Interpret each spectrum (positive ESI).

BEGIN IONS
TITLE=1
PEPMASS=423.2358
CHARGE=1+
109.1012 5 C8H13+
129.8887 1
161.1015 1
173.1171 1 C9H17O3+
195.0992 15 C9H16NaO3+
201.9799 1
229.1436 5 C12H21O4+
251.1256 17 C12H20NaO4+
277.8997 1
302.0911 1
356.2606 1
423.2359 100 precursor
END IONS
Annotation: Ion formula probably C21H36NaO7+. Retention time: 5.4 min.

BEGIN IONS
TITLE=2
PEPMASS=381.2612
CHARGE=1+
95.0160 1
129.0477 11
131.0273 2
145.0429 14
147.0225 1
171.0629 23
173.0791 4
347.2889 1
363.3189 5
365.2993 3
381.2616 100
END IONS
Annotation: Ion formula probably C20H38NaO5+. This ion alone may not settle the call. Retention time: 5.6 min.

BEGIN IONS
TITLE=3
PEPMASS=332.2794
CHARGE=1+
79.0542 2
83.0857 14 C6H11+
91.0542 11 C7H7+
93.0701 10 C7H9+
95.0856 34 C7H11+
97.0650 11 C6H9O+
105.0700 2
107.0858 28 C8H11+
109.1011 27 C8H13+
111.0805 2
119.0856 2
121.1012 26 C9H13+
125.0960 5 C8H13O+
135.1169 100 C10H15+
149.1326 13 C11H17+
153.1275 22 C10H17O+
191.1793 35
209.1906 8
240.2692 6 C16H34N+
END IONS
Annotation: C18H38NO4+; most likely C18H34O4 as [M+NH4]+. No structure assigned. Estimated probability 0.89. Retention time: 5.6 min.
Candidates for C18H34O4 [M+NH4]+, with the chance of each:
0.29 CC(C)CC(C)(C#CC(C)(CC(C)C)OCCO)OCCO
0.71 something else

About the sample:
Acquired on: Q Exactive
Run type: blank
Method: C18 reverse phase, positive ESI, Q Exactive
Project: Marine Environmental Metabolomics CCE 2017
